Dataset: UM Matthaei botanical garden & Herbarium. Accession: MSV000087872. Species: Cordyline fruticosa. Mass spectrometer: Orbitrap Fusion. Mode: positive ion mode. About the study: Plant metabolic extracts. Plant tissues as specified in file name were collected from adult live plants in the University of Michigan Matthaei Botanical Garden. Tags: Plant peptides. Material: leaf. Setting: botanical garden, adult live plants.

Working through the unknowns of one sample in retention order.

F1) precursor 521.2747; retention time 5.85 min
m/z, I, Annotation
69.0342, 2, 
81.0342, 2, 
85.0290, 8, C4H5O2+
105.0190, 3, 
107.0863, 2, 
109.0287, 4, 
109.1018, 2, 
121.1013, 2, 
127.0391, 11, 
135.1171, 2, 
145.0496, 4, C6H9O4+
145.1013, 4, C11H13+
147.1169, 11, C11H15+
159.0290, 4, C6H7O5+
159.1167, 5, C12H15+
161.1324, 6, C12H17+
173.1325, 5, C13H17+
231.0499, 3, 
253.1951, 1, 
255.2106, 100, C19H27+
273.2205, 2, 
521.2749, 6, C28H41O9+ precursor
Annotation: Ion formula probably C28H41O9+.

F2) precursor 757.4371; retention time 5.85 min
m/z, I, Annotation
69.0706, 8, C5H9+
85.0290, 15, C4H5O2+
109.0651, 7, C7H9O+
115.0756, 17, C6H11O2+
127.0390, 7, 
133.0497, 9, C5H9O4+
147.1166, 16, C11H15+
167.1064, 9, C10H15O2+
179.0547, 14, C6H11O6+
184.0736, 21, C9H12O4+•
243.2106, 8, C18H27+
253.1953, 42, C19H25+
255.2106, 100, C19H27+
271.2055, 51, C19H27O+
289.2159, 32, C19H29O2+
379.3014, 5, C27H39O+
397.3102, 8, C27H41O2+
399.3246, 8, C27H43O2+
415.3217, 7, C27H43O3+
451.2690, 83, C25H39O7+
595.3848, 22, C33H55O9+ (C6H10O5 lost)
757.4276, 7, 
Annotation: C39H65O14+; most likely C39H64O14 as [M+H]+. No structure assigned.

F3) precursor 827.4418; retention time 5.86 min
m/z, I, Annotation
69.0705, 3, 
85.0289, 7, C4H5O2+
105.0186, 2, 
109.0286, 3, 
109.0652, 2, 
115.0757, 8, C6H11O2+
127.0391, 9, 
145.0495, 5, C6H9O4+
147.1173, 4, C11H15+
159.0289, 2, 
173.1329, 3, 
231.0495, 4, C9H11O7+
255.2106, 100, C19H27+
273.2212, 34, C19H29O+
285.2576, 4, C21H33+
381.3154, 3, 
399.3272, 4, 
417.3372, 3, 
435.2728, 9, C25H39O6+
521.2747, 29, C28H41O9+
579.3887, 6, C33H55O8+
665.3857, 5, 
Annotation: C42H67O16+; most likely C42H66O16 as [M+H]+. No structure assigned.

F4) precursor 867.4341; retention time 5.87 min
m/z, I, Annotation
167.0220, 5, 
171.9778, 6, 
253.1954, 7, C19H25+
293.7592, 7, 
805.4323, 32, C41H66NaO14+ (CH2O3 lost)
823.4439, 18, C41H68NaO15+ (CO2 lost)
849.4236, 100, C42H66NaO16+ (H2O lost)
867.4352, 40, C42H68NaO17+ precursor
Annotation: C42H68NaO17+; most likely C42H68O17 as [M+Na]+. No structure assigned.

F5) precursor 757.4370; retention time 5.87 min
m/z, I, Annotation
69.0706, 8, C5H9+
85.0289, 15, C4H5O2+
109.0652, 7, C7H9O+
115.0755, 16, C6H11O2+
127.0392, 8, 
145.0495, 8, C6H9O4+
145.1015, 6, C11H13+
147.1168, 18, C11H15+
167.1067, 10, C10H15O2+
179.0548, 6, C6H11O6+
184.0734, 28, C9H12O4+•
243.2102, 10, C18H27+
253.1950, 48, C19H25+
255.2107, 54, C19H27+
271.2056, 61, C19H27O+
283.2426, 6, C21H31+
289.2161, 45, C19H29O2+
397.3096, 5, C27H41O2+
399.3261, 6, C27H43O2+
451.2689, 100, C25H39O7+
595.3853, 21, C33H55O9+ (C6H10O5 lost)
757.4352, 6, C39H65O14+ precursor
Annotation: C39H65O14+; most likely C39H64O14 as [M+H]+. No structure assigned.

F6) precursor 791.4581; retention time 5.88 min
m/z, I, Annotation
81.0705, 2, 
83.0497, 20, C5H7O+
85.0289, 42, C4H5O2+
95.0860, 1, 
111.0444, 24, C6H7O2+
127.0391, 9, 
129.0547, 11, C6H9O3+
147.1166, 2, 
153.0549, 4, 
157.1007, 2, 
159.1171, 2, 
171.0651, 100, C8H11O4+
211.1481, 1, 
231.0862, 11, C10H15O6+
251.1793, 3, 
253.1950, 7, C19H25+
269.1899, 4, 
271.2057, 4, 
281.2268, 1, 
363.3049, 9, C27H39+
381.3148, 15, C27H41O+
399.3275, 2, 
Annotation: Ion formula probably C43H67O13+. Likely class: Steroids and steroid derivatives.

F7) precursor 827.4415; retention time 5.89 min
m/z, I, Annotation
69.0706, 4, 
85.0290, 8, C4H5O2+
97.0288, 4, C5H5O2+
105.0187, 3, 
109.0652, 3, 
115.0756, 10, C6H11O2+
127.0391, 9, 
145.0495, 6, C6H9O4+
147.1169, 5, C11H15+
159.1170, 3, 
161.1324, 3, 
167.1065, 4, C10H15O2+
171.0651, 8, C8H11O4+
173.1327, 2, 
231.0500, 5, C9H11O7+
255.2105, 100, C19H27+
273.2212, 41, C19H29O+
285.2574, 4, 
381.3153, 4, C27H41O+
399.3246, 5, C27H43O2+
521.2744, 21, C28H41O9+
665.3888, 7, C36H57O11+ (C6H10O5 lost)
Annotation: C42H67O16+; most likely C42H66O16 as [M+H]+. No structure assigned.

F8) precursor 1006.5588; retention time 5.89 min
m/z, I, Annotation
83.0496, 14, C5H7O+
85.0290, 30, C4H5O2+
111.0443, 15, C6H7O2+
127.0388, 6, 
129.0546, 12, C6H9O3+
153.0550, 2, 
157.1024, 3, 
171.0651, 100, C8H11O4+
231.0864, 20, C10H15O6+
251.1805, 2, 
253.1946, 7, C19H25+
269.1906, 3, 
271.2053, 6, C19H27O+
281.2264, 5, C21H29+
299.2378, 3, 
332.1344, 2, 
363.3044, 16, C27H39+
381.3150, 27, C27H41O+
399.3239, 8, 
493.4773, 2, 
891.2731, 2, 
966.2673, 2, 
Annotation: C49H84NO20+; most likely C49H80O20 as [M+NH4]+. No structure assigned. Likely class: Steroids and steroid derivatives.
